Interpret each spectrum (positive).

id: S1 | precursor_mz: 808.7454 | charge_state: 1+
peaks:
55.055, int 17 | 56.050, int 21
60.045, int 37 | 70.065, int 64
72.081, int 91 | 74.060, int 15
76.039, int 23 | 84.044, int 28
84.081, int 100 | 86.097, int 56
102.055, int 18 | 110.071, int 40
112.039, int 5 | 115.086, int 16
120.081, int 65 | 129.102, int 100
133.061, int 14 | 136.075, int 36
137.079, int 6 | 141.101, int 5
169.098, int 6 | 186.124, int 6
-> Small ions: 129.102 C6H13N2O+, 120.081 C8H10N+, 110.071 C5H8N3+, 86.097 C5H12N+, 84.081 C5H10N+, 72.081 C4H10N+, 70.065 C4H8N+, 60.045 C2H6NO+. Retention 252 s.

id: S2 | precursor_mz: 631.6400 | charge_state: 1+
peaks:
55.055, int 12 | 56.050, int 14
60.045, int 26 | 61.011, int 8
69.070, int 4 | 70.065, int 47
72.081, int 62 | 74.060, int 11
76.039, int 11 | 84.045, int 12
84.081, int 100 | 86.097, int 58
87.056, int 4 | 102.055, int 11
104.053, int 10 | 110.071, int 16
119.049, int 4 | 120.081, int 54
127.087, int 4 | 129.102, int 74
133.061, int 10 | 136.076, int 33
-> Small ions: 136.076 C8H10NO+, 129.102 C6H13N2O+, 120.081 C8H10N+, 86.097 C5H12N+, 84.081 C5H10N+, 72.081 C4H10N+, 70.065 C4H8N+, 60.045 C2H6NO+. Retention 252 s.

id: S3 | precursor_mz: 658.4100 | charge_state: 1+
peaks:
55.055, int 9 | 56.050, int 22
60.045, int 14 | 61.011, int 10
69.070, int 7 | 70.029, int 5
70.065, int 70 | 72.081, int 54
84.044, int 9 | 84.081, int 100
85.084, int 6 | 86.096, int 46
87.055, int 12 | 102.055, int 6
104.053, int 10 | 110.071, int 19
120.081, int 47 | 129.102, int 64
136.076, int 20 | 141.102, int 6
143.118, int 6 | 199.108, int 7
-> Small ions: 136.076 C8H10NO+, 129.102 C6H13N2O+, 120.081 C8H10N+, 86.096 C5H12N+, 84.081 C5H10N+, 72.081 C4H10N+, 70.065 C4H8N+, 56.050 C3H6N+. Retention 253 s.

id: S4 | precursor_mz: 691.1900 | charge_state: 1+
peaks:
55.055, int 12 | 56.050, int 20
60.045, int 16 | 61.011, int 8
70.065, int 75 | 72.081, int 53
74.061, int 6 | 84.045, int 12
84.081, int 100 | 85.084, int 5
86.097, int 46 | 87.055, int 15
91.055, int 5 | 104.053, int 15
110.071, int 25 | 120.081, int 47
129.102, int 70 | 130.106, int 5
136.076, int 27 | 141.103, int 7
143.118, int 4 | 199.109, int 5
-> Small ions: 136.076 C8H10NO+, 129.102 C6H13N2O+, 120.081 C8H10N+, 110.071 C5H8N3+, 86.097 C5H12N+, 84.081 C5H10N+, 72.081 C4H10N+, 70.065 C4H8N+. Retention 253 s.

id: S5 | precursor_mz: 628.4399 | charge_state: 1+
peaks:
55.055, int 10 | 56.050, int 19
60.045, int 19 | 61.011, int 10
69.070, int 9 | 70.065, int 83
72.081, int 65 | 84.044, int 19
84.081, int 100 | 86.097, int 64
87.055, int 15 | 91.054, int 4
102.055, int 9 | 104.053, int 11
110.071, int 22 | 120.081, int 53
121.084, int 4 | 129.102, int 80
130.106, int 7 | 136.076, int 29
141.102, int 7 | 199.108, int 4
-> Small ions: 136.076 C8H10NO+, 129.102 C6H13N2O+, 120.081 C8H10N+, 110.071 C5H8N3+, 86.097 C5H12N+, 84.081 C5H10N+, 72.081 C4H10N+, 70.065 C4H8N+. Retention 253 s.

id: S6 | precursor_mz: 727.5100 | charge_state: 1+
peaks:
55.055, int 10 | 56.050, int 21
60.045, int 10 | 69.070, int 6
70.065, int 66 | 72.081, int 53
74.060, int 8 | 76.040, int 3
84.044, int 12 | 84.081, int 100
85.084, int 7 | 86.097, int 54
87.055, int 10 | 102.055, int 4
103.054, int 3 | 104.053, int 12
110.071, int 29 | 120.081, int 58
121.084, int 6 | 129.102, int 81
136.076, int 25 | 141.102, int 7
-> Formula candidates: C39H71N2O10+, score 0.53. Assuming C39H71N2O10+: main product ions: 129.102 C6H13N2O+, 120.081 C8H10N+, 84.081 C5H10N+, 70.065 C4H8N+. Retention 254 s.

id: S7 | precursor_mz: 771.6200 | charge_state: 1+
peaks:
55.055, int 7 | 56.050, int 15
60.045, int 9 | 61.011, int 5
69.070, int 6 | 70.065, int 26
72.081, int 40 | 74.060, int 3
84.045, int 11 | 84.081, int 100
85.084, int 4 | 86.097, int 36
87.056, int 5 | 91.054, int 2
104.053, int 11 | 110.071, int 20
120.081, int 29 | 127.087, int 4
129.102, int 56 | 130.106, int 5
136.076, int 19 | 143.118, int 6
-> Small ions: 136.076 C8H10NO+, 129.102 C6H13N2O+, 120.081 C8H10N+, 110.071 C5H8N3+, 86.097 C5H12N+, 84.081 C5H10N+, 72.081 C4H10N+, 70.065 C4H8N+. Retention 254 s.

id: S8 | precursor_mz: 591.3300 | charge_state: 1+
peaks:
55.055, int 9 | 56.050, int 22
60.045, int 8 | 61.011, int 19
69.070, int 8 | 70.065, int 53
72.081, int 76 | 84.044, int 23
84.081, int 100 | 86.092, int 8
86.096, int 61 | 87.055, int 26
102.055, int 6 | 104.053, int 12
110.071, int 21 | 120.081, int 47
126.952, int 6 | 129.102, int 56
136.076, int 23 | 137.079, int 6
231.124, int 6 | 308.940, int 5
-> Small ions: 136.076 C8H10NO+, 129.102 C6H13N2O+, 120.081 C8H10N+, 87.055 C3H7N2O+, 86.096 C5H12N+, 84.081 C5H10N+, 72.081 C4H10N+, 70.065 C4H8N+. Retention 255 s.

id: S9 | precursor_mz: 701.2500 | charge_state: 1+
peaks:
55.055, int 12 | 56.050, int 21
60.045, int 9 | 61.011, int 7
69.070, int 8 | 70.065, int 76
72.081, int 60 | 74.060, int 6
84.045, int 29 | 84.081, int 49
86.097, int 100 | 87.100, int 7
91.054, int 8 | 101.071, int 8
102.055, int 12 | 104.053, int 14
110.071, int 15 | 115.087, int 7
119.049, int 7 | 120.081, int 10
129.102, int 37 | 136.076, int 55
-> Small ions: 136.076 C8H10NO+, 129.102 C6H13N2O+, 86.097 C5H12N+, 84.081 C5H10N+, 84.045 C4H6NO+, 72.081 C4H10N+, 70.065 C4H8N+, 56.050 C3H6N+. Formula candidates: C40H35F2N6O2S+, score 0.34. Retention 256 s.

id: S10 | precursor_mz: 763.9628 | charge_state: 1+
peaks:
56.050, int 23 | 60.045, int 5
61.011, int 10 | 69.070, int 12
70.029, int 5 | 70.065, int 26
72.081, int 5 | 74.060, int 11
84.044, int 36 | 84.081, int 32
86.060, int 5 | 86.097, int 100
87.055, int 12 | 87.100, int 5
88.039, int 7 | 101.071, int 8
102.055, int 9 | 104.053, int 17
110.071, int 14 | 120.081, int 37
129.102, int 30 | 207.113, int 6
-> Small ions: 129.102 C6H13N2O+, 120.081 C8H10N+, 110.071 C5H8N3+, 86.097 C5H12N+, 84.081 C5H10N+, 84.044 C4H6NO+, 70.065 C4H8N+, 56.050 C3H6N+. Retention 256 s.

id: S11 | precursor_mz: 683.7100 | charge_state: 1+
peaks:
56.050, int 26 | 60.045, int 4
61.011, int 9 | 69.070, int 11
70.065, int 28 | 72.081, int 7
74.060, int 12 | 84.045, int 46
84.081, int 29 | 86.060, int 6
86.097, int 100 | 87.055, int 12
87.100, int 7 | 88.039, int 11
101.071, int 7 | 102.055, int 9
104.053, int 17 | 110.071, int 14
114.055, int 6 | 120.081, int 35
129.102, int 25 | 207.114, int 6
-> Small ions: 129.102 C6H13N2O+, 120.081 C8H10N+, 110.071 C5H8N3+, 86.097 C5H12N+, 84.081 C5H10N+, 84.045 C4H6NO+, 70.065 C4H8N+, 56.050 C3H6N+. Retention 257 s.

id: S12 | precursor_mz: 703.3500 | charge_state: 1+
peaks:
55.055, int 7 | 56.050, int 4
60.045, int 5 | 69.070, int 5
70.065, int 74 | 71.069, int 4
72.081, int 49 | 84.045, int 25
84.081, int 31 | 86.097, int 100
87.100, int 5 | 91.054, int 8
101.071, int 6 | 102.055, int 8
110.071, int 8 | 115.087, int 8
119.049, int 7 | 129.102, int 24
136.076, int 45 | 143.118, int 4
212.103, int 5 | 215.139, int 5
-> Small ions: 136.076 C8H10NO+, 129.102 C6H13N2O+, 110.071 C5H8N3+, 86.097 C5H12N+, 84.081 C5H10N+, 84.045 C4H6NO+, 72.081 C4H10N+, 70.065 C4H8N+. Retention 258 s.

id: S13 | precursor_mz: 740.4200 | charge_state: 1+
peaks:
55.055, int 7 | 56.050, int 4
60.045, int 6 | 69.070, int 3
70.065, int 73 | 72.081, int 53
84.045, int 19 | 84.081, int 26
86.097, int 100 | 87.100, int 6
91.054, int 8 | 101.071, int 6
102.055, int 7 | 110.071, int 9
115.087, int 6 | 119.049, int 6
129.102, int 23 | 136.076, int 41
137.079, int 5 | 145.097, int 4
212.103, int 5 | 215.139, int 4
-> Small ions: 136.076 C8H10NO+, 129.102 C6H13N2O+, 110.071 C5H8N3+, 86.097 C5H12N+, 84.081 C5H10N+, 84.045 C4H6NO+, 72.081 C4H10N+, 70.065 C4H8N+. Retention 259 s.

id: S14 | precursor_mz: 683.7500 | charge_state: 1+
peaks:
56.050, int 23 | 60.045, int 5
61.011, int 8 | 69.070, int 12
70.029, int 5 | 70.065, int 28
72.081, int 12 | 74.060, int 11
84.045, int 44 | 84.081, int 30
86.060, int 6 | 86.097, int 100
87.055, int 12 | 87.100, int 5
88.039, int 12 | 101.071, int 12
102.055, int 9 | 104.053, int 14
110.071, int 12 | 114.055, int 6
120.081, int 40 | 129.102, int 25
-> Small ions: 129.102 C6H13N2O+, 120.081 C8H10N+, 110.071 C5H8N3+, 86.097 C5H12N+, 84.081 C5H10N+, 84.045 C4H6NO+, 70.065 C4H8N+, 56.050 C3H6N+. Retention 259 s.

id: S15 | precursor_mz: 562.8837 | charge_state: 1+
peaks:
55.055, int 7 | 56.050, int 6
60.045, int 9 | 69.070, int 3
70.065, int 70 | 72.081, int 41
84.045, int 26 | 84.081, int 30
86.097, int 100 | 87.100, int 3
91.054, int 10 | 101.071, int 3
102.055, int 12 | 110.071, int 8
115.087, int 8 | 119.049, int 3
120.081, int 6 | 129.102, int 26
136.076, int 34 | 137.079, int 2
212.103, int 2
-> Small ions: 136.076 C8H10NO+, 129.102 C6H13N2O+, 102.055 C4H8NO2+, 86.097 C5H12N+, 84.081 C5H10N+, 84.045 C4H6NO+, 72.081 C4H10N+, 70.065 C4H8N+. Retention 260 s.

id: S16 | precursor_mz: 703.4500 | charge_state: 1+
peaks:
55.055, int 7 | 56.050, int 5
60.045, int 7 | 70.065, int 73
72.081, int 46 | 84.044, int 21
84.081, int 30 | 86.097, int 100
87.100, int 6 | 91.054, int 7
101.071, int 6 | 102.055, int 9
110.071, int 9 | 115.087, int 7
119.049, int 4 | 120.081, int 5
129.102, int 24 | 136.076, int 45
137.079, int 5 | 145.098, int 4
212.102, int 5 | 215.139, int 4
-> Small ions: 136.076 C8H10NO+, 129.102 C6H13N2O+, 102.055 C4H8NO2+, 86.097 C5H12N+, 84.081 C5H10N+, 84.044 C4H6NO+, 72.081 C4H10N+, 70.065 C4H8N+. Retention 260 s.

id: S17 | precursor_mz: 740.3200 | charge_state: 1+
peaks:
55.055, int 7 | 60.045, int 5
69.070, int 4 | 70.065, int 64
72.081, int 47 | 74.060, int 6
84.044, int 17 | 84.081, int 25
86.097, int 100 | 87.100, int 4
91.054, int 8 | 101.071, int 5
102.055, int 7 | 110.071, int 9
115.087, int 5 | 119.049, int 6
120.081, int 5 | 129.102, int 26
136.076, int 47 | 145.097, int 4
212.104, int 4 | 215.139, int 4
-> Formula candidates: C29H50N5O17+, score 0.58. If right, neutral C29H49N5O17, [M+H]+. Assuming C29H50N5O17+: peaks explained: 86.097 C5H12N+, 72.081 C4H10N+, 70.065 C4H8N+. Retention 261 s.

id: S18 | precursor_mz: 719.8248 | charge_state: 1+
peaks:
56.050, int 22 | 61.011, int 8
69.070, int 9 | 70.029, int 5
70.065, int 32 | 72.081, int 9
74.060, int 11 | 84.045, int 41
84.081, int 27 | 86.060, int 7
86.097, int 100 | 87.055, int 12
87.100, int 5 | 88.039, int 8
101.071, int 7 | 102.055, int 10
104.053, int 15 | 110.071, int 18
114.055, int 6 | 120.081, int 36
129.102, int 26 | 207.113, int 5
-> Small ions: 129.102 C6H13N2O+, 120.081 C8H10N+, 110.071 C5H8N3+, 86.097 C5H12N+, 84.081 C5H10N+, 84.045 C4H6NO+, 70.065 C4H8N+, 56.050 C3H6N+. Retention 261 s.

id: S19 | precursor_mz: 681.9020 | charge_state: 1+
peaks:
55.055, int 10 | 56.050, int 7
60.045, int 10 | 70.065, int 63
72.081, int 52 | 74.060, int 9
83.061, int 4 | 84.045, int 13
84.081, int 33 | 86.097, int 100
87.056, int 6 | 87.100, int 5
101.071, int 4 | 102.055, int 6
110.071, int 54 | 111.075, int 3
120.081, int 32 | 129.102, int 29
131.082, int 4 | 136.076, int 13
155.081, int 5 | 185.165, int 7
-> Small ions: 129.102 C6H13N2O+, 120.081 C8H10N+, 110.071 C5H8N3+, 86.097 C5H12N+, 84.081 C5H10N+, 84.045 C4H6NO+, 72.081 C4H10N+, 70.065 C4H8N+. Retention 261 s.

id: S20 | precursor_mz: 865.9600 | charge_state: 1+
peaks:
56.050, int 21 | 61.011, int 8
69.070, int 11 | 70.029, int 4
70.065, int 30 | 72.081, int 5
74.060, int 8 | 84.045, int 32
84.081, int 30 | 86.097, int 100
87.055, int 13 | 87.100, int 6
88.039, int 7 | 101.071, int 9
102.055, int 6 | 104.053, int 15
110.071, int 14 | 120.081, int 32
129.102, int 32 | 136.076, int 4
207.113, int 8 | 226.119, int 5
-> Small ions: 129.102 C6H13N2O+, 120.081 C8H10N+, 110.071 C5H8N3+, 86.097 C5H12N+, 84.081 C5H10N+, 84.045 C4H6NO+, 70.065 C4H8N+, 56.050 C3H6N+. Retention 264 s.

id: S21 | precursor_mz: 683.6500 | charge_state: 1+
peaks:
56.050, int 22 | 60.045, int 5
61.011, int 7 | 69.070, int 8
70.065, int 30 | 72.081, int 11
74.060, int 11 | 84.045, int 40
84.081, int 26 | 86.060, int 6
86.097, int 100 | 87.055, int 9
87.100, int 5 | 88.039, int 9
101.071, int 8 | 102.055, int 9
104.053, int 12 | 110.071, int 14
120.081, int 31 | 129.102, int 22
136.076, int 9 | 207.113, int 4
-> Small ions: 129.102 C6H13N2O+, 120.081 C8H10N+, 110.071 C5H8N3+, 86.097 C5H12N+, 84.081 C5H10N+, 84.045 C4H6NO+, 70.065 C4H8N+, 56.050 C3H6N+. Retention 264 s.

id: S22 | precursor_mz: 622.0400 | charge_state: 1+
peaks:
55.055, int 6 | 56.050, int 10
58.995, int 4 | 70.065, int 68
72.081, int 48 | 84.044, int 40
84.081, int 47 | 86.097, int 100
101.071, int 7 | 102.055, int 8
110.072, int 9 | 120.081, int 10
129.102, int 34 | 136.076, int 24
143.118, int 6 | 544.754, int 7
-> Small ions: 136.076 C8H10NO+, 129.102 C6H13N2O+, 120.081 C8H10N+, 86.097 C5H12N+, 84.081 C5H10N+, 84.044 C4H6NO+, 72.081 C4H10N+, 70.065 C4H8N+. Retention 265 s.

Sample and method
Source: Mus musculus
MS platform: Q Exactive
Material: vagina
Extract: methanol-water (1:1)
Method: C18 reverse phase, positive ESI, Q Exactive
Sex: female
Dataset: ABX 3D Mouse Plates 17-21
